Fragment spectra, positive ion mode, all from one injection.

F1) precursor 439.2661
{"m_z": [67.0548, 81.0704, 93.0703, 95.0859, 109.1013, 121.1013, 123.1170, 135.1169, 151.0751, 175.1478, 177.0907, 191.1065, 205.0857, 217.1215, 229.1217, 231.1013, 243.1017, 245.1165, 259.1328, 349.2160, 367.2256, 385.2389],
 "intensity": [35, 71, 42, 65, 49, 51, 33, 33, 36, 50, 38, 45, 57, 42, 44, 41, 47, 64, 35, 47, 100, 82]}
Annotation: Candidate ion formulas, none certain: C24H39O7+ (score 0.16, explains 85%). Low-mass fragments fit 135.1169 C10H15+, 123.1170 C9H15+, 121.1013 C9H13+, 109.1013 C8H13+, 95.0859 C7H11+, 93.0703 C7H9+, 81.0704 C6H9+, 67.0548 C5H7+. RT 8.4 min.

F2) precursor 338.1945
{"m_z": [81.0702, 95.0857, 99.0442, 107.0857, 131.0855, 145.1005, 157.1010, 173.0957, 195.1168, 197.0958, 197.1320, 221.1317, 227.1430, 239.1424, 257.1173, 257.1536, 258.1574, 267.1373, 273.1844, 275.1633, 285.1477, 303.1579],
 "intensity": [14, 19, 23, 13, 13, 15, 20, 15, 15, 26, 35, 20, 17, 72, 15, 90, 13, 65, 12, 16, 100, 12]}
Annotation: Best ion formula, uncertain: C18H28NO5+. (p = 0.87). RT 8.3 min.
Peaks:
  303.1579 C18H23O4+ (H2O + NH3 lost)
  285.1477 C18H21O3+ (2 H2O + NH3 lost)
  275.1633 C17H23O3+ (CH5NO2 lost)
  267.1373 C18H19O2+ (H9NO3 lost)
  257.1536 C17H21O2+ (CH7NO3 lost)
  257.1173 C16H17O3+ (C2H11NO2 lost)
  239.1424 C17H19O+ (CH9NO4 lost)
  227.1430 C16H19O+
  221.1317 C17H17+
  197.1320 C15H17+
  195.1168 C15H15+
  173.0957 C12H13O+
  157.1010 C12H13+
  145.1005 C11H13+
  131.0855 C10H11+
  107.0857 C8H11+
  99.0442 C5H7O2+
  95.0857 C7H11+
  81.0702 C6H9+

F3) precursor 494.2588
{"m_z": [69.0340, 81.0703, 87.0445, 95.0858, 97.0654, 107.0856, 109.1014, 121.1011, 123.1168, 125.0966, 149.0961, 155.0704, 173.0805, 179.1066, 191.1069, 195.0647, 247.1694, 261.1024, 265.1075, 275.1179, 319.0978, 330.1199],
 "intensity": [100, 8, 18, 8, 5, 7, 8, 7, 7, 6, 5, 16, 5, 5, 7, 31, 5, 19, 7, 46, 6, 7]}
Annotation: Low-mass fragments fit 155.0704 C8H11O3+, 125.0966 C8H13O+, 123.1168 C9H15+, 121.1011 C9H13+, 109.1014 C8H13+, 107.0856 C8H11+, 97.0654 C6H9O+, 95.0858 C7H11+, 87.0445 C4H7O2+, 81.0703 C6H9+, 69.0340 C4H5O+. RT 8.4 min.

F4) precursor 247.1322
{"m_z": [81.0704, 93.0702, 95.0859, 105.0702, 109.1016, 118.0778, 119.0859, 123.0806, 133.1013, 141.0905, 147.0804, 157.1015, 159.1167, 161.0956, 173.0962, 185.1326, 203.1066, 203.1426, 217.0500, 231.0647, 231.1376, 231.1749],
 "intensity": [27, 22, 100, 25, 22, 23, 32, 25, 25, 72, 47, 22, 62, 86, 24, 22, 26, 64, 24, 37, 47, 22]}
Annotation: Likely formula C15H18O3 ([M+H]+, ion C15H19O3+). (p = 0.85). RT 8.6 min.
Peaks:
  203.1426 C14H19O+ (CO2 lost)
  203.1066 C13H15O2+ (C2H4O lost)
  185.1326 C14H17+ (CH2O3 lost)
  173.0962 C12H13O+ (C3H6O2 lost)
  161.0956 C11H13O+ (C4H6O2 lost)
  159.1167 C12H15+ (C3H4O3 lost)
  157.1015 C12H13+ (C3H6O3 lost)
  147.0804 C10H11O+
  141.0905 C8H13O2+
  133.1013 C10H13+
  123.0806 C8H11O+
  119.0859 C9H11+
  118.0778 C9H10+•
  109.1016 C8H13+
  105.0702 C8H9+
  95.0859 C7H11+
  93.0702 C7H9+
  81.0704 C6H9+

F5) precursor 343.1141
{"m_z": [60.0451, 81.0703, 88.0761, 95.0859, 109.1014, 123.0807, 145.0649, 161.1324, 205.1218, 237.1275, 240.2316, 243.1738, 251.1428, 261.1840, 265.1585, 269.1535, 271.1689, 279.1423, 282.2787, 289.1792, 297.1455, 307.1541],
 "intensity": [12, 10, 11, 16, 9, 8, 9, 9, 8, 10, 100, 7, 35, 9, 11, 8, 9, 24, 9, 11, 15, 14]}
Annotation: Best ion formula, uncertain: C14H24KO7+. This ion alone may not settle the call. Some main peaks are unassigned, so the spectrum may be mixed. RT 8.4 min.

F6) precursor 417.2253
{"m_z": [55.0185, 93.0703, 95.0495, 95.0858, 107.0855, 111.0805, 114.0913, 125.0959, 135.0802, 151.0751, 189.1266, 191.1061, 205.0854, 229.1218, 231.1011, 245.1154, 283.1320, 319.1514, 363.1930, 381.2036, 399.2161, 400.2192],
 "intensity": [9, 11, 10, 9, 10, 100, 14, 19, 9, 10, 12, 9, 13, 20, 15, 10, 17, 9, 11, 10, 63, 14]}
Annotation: Likely formula C24H32O6 ([M+H]+, ion C24H33O6+). (p = 0.84). RT 8.5 min.
Peaks:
  399.2161 C24H31O5+ (H2O lost)
  283.1320 C18H19O3+
  231.1011 C14H15O3+
  229.1218 C15H17O2+
  205.0854 C12H13O3+
  191.1061 C12H15O2+
  189.1266 C13H17O+
  151.0751 C9H11O2+
  135.0802 C9H11O+
  125.0959 C8H13O+
  111.0805 C7H11O+
  107.0855 C8H11+
  95.0858 C7H11+
  95.0495 C6H7O+
  93.0703 C7H9+
  55.0185 C3H3O+
Ranked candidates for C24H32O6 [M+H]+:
  COc1cc(OC)c2c(c1)C(CCC=CCC1CCCC3(CCC(C)O3)O1)OC2=O: 0.07
  Verrucosidin, COc1c(C)c(C2(C)OC2C(C)=CC(C)=CC2(C)OC(C)C3(C)OC23)oc(=O)c1C: 0.05
  none of these: 0.88

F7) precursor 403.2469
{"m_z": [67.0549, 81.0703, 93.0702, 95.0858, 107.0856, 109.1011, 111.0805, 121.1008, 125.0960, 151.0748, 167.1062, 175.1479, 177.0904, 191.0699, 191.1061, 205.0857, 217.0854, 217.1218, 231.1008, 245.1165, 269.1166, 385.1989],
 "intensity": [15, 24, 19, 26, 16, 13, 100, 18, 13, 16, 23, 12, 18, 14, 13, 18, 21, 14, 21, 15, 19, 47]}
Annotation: Best ion formula, uncertain: C24H35O5+. (p = 0.55). RT 8.3 min.
Peaks:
  245.1165 C15H17O3+
  231.1008 C14H15O3+
  217.1218 C14H17O2+
  217.0854 C13H13O3+
  205.0857 C12H13O3+
  191.1061 C12H15O2+
  191.0699 C11H11O3+
  177.0904 C11H13O2+
  175.1479 C13H19+
  167.1062 C10H15O2+
  151.0748 C9H11O2+
  125.0960 C8H13O+
  121.1008 C9H13+
  111.0805 C7H11O+
  109.1011 C8H13+
  107.0856 C8H11+
  95.0858 C7H11+
  93.0702 C7H9+
  81.0703 C6H9+
  67.0549 C5H7+

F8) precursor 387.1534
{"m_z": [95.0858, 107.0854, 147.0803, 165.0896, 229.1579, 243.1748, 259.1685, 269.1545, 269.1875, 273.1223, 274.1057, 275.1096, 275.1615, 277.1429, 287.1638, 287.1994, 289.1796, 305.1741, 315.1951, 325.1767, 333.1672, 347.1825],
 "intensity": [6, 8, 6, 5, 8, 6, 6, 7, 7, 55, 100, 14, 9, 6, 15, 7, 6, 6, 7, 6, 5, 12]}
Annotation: Low-mass fragments fit 107.0854 C8H11+, 95.0858 C7H11+. RT 8.1 min.

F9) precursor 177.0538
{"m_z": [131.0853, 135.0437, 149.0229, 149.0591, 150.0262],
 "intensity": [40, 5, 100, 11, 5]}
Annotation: Tentatively Monoethyl phthalate, CCOC(=O)c1ccccc1C(=O)O (C10H10O4, [M+H-H2O]+). (p = 0.61). RT 8.0 min.
Peaks:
  149.0591 C9H9O2+ (CO lost)
  149.0229 C8H5O3+ (C2H4 lost)
  135.0437 C8H7O2+ (C2H2O lost)
Ranked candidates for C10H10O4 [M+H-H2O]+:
  Monoethyl phthalate, CCOC(=O)c1ccccc1C(=O)O: 0.61
  none of these: 0.39

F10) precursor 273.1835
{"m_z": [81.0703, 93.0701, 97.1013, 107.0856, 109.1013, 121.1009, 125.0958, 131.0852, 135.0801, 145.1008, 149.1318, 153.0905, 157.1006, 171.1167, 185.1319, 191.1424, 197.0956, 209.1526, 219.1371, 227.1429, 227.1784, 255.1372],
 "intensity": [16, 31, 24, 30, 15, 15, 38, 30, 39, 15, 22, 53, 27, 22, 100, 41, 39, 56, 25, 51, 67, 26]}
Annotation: Likely formula C18H24O2 ([M+H]+, ion C18H25O2+). (p = 0.80). RT 8.4 min.
Peaks:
  227.1784 C17H23+ (CH2O2 lost)
  227.1429 C16H19O+ (C2H6O lost)
  219.1371 C14H19O2+ (C4H6 lost)
  191.1424 C13H19O+ (C5H6O lost)
  185.1319 C14H17+ (C4H8O2 lost)
  171.1167 C13H15+
  157.1006 C12H13+
  153.0905 C9H13O2+
  149.1318 C11H17+
  145.1008 C11H13+
  135.0801 C9H11O+
  131.0852 C10H11+
  125.0958 C8H13O+
  121.1009 C9H13+
  109.1013 C8H13+
  107.0856 C8H11+
  97.1013 C7H13+
  93.0701 C7H9+
  81.0703 C6H9+

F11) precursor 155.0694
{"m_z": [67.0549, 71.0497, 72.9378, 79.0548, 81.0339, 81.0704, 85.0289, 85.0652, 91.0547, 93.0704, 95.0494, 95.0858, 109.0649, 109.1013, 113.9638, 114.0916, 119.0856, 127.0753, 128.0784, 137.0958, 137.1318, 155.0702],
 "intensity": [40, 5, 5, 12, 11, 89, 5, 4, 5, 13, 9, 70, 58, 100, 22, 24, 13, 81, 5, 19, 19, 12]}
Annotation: Likely formula C8H10O3 ([M+H]+, ion C8H11O3+). (p = 0.72). RT 8.4 min.
Peaks:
  155.0702 precursor
  127.0753 C7H11O2+ (CO lost)
  109.0649 C7H9O+ (CH2O2 lost)
  95.0494 C6H7O+ (C2H4O2 lost)
  93.0704 C7H9+ (CH2O3 lost)
  91.0547 C7H7+ (CH2O2 + H2O lost)
  85.0652 C5H9O+ (C3H2O2 lost)
  85.0289 C4H5O2+ (C4H6O lost)
  81.0704 C6H9+ (C2H2O3 lost)
  81.0339 C5H5O+ (C3H6O2 lost)
  79.0548 C6H7+ (C2H4O3 lost)
  71.0497 C4H7O+ (C4H4O2 lost)
  67.0549 C5H7+ (C3H4O3 lost)

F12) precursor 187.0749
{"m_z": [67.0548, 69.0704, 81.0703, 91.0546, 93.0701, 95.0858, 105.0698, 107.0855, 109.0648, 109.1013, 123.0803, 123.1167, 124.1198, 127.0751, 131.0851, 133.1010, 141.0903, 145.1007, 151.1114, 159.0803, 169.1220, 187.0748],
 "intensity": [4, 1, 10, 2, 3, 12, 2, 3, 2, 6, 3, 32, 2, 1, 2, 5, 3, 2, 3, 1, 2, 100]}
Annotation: The ion is C12H11O2+. RT 8.2 min.

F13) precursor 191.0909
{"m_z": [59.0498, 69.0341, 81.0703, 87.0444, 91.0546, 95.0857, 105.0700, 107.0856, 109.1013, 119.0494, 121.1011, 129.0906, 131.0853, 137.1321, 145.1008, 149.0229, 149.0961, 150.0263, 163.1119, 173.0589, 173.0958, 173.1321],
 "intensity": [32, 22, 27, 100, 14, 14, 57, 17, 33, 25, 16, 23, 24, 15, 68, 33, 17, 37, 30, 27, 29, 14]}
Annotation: Likely formula C8H14O5 ([M+H]+, ion C8H15O5+). RT 8.1 min.

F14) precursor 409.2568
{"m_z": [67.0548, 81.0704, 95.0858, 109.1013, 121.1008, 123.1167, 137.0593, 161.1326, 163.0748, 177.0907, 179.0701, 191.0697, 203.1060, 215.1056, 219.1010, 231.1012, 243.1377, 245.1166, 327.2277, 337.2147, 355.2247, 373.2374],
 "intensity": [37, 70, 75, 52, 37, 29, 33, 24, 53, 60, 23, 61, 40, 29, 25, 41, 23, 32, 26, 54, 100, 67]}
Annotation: Best ion formula, uncertain: C23H37O6+. (p = 0.66). RT 8.6 min.
Peaks:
  373.2374 C23H33O4+ (2 H2O lost)
  337.2147 C23H29O2+ (H8O4 lost)
  219.1010 C13H15O3+
  203.1060 C13H15O2+
  191.0697 C11H11O3+
  179.0701 C10H11O3+
  177.0907 C11H13O2+
  163.0748 C10H11O2+
  161.1326 C12H17+
  137.0593 C8H9O2+
  123.1167 C9H15+
  121.1008 C9H13+
  109.1013 C8H13+
  95.0858 C7H11+
  81.0704 C6H9+
  67.0548 C5H7+

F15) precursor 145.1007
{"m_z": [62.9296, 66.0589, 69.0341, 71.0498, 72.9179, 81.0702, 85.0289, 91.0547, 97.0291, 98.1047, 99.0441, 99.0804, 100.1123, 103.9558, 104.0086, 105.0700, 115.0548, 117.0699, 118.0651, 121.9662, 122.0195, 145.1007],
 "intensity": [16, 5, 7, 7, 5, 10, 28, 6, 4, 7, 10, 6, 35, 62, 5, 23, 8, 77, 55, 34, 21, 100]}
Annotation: Best ion formula, uncertain: C11H13+. Possibly formed in the source. Some main peaks are unassigned, so the spectrum may be mixed. RT 8.5 min.

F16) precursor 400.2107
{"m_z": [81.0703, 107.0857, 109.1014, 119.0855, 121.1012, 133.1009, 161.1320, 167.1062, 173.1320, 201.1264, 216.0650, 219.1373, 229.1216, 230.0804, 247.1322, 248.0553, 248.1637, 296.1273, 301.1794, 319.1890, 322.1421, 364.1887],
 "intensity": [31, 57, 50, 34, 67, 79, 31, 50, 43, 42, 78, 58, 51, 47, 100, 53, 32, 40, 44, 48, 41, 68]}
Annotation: Best ion formula, uncertain: C23H30NO5+. (p = 0.69). RT 8.5 min.
Peaks:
  319.1890 C19H27O4+ (C4H3NO lost)
  301.1794 C19H25O3+ (C4H5NO2 lost)
  296.1273 C18H18NO3+
  248.1637 C15H22NO2+
  248.0553 C12H10NO5+
  247.1322 C15H19O3+
  230.0804 C13H12NO3+
  229.1216 C15H17O2+
  219.1373 C14H19O2+
  216.0650 C12H10NO3+
  173.1320 C13H17+
  167.1062 C10H15O2+
  161.1320 C12H17+
  133.1009 C10H13+
  121.1012 C9H13+
  119.0855 C9H11+
  109.1014 C8H13+
  107.0857 C8H11+
  81.0703 C6H9+

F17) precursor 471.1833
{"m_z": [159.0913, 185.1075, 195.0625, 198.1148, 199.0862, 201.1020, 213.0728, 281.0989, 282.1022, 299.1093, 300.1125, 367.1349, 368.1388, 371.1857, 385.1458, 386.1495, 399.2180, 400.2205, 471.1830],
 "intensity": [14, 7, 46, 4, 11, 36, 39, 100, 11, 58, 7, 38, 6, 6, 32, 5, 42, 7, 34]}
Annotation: Likely formula C20H32O11 ([M+Na]+, ion C20H32NaO11+). This ion alone may not settle the call. (p = 0.75). RT 8.4 min.
Peaks:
  471.1830 precursor
  385.1458 C16H26NaO9+ (C4H6O2 lost)
  367.1349 C16H24NaO8+
  299.1093 C12H20NaO7+
  281.0989 C12H18NaO6+
  213.0728 C8H14NaO5+
  195.0625 C8H12NaO4+

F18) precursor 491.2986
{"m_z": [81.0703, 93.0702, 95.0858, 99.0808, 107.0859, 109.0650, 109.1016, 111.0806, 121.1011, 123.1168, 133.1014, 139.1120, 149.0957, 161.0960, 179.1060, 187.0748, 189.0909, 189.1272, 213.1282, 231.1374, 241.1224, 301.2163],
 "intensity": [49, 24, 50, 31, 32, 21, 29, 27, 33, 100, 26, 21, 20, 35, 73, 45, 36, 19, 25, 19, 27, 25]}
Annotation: Best ion formula, uncertain: C28H43O7+. (p = 0.59). RT 8.6 min.
Peaks:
  301.2163 C20H29O2+
  241.1224 C16H17O2+
  231.1374 C15H19O2+
  213.1282 C15H17O+
  189.1272 C13H17O+
  189.0909 C12H13O2+
  187.0748 C12H11O2+
  179.1060 C11H15O2+
  161.0960 C11H13O+
  149.0957 C10H13O+
  139.1120 C9H15O+
  133.1014 C10H13+
  123.1168 C9H15+
  121.1011 C9H13+
  111.0806 C7H11O+
  109.1016 C8H13+
  109.0650 C7H9O+
  107.0859 C8H11+
  99.0808 C6H11O+
  95.0858 C7H11+
  93.0702 C7H9+
  81.0703 C6H9+

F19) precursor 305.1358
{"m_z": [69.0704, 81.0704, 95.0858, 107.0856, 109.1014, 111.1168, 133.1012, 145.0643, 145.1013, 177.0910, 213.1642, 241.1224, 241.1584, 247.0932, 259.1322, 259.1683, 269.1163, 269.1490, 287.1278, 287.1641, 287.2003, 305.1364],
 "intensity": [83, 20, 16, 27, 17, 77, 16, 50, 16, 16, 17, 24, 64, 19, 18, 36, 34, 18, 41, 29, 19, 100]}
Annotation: Best ion formula, uncertain: C15H22NaO5+. (p = 0.69). RT 8.2 min.
Peaks:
  305.1364 precursor
  247.0932 C12H16NaO4+ (C3H6O lost)
  177.0910 C11H13O2+
  145.1013 C11H13+
  145.0643 C10H9O+
  133.1012 C10H13+
  111.1168 C8H15+
  109.1014 C8H13+
  107.0856 C8H11+
  95.0858 C7H11+
  81.0704 C6H9+
  69.0704 C5H9+

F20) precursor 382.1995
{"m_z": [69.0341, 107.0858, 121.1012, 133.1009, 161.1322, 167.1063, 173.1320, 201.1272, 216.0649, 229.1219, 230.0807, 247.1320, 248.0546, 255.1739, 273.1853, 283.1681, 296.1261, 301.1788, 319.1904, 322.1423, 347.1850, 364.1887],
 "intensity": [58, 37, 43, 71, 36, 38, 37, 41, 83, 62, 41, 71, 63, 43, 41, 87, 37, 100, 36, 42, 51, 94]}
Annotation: Low-mass fragments fit 173.1320 C13H17+, 161.1322 C12H17+, 133.1009 C10H13+, 121.1012 C9H13+, 107.0858 C8H11+, 69.0341 C4H5O+. RT 8.4 min.

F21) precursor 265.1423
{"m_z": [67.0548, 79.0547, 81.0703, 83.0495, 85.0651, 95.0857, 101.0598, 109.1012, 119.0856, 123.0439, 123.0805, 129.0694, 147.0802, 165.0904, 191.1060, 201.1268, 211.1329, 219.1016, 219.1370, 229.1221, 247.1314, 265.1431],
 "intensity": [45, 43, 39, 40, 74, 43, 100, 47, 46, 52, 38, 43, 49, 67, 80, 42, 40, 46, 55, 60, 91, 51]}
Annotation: Likely formula C15H20O4 ([M+H]+, ion C15H21O4+). (p = 0.84). RT 8.0 min.
Peaks:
  265.1431 precursor
  229.1221 C15H17O2+ (2 H2O lost)
  219.1370 C14H19O2+ (CH2O2 lost)
  219.1016 C13H15O3+ (C2H6O lost)
  211.1329 C12H19O3+ (C3H2O lost)
  201.1268 C14H17O+ (CH2O2 + H2O lost)
  191.1060 C12H15O2+ (C3H6O2 lost)
  165.0904 C10H13O2+
  147.0802 C10H11O+
  129.0694 C10H9+
  123.0805 C8H11O+
  123.0439 C7H7O2+
  119.0856 C9H11+
  109.1012 C8H13+
  101.0598 C5H9O2+
  95.0857 C7H11+
  85.0651 C5H9O+
  83.0495 C5H7O+
  81.0703 C6H9+
  79.0547 C6H7+
  67.0548 C5H7+
Ranked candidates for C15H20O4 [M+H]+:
  C=C1C(=O)OCC1CC=C(C)CC1CC(C)C(=O)O1: 0.35
  none of these: 0.65

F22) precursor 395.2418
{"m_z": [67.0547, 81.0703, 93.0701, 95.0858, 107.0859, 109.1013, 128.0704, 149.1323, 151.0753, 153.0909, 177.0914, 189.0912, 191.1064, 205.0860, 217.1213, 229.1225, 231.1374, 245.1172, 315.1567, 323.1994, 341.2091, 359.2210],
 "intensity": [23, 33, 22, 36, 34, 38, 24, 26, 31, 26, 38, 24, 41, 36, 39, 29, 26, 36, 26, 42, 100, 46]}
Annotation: Likely formula C22H34O6 ([M+H]+, ion C22H35O6+). (p = 0.93). RT 8.5 min.
Peaks:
  359.2210 C22H31O4+ (2 H2O lost)
  323.1994 C22H27O2+ (H8O4 lost)
  231.1374 C15H19O2+
  217.1213 C14H17O2+
  205.0860 C12H13O3+
  191.1064 C12H15O2+
  189.0912 C12H13O2+
  177.0914 C11H13O2+
  153.0909 C9H13O2+
  151.0753 C9H11O2+
  149.1323 C11H17+
  109.1013 C8H13+
  107.0859 C8H11+
  95.0858 C7H11+
  93.0701 C7H9+
  81.0703 C6H9+
  67.0547 C5H7+

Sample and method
The study covers: Bacteria, Fungi
Acquired on: Q Exactive Plus
Study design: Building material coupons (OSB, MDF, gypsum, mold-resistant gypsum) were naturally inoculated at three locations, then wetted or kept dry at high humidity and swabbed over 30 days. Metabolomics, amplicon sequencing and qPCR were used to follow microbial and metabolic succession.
Material: building material coupon swab
Setting: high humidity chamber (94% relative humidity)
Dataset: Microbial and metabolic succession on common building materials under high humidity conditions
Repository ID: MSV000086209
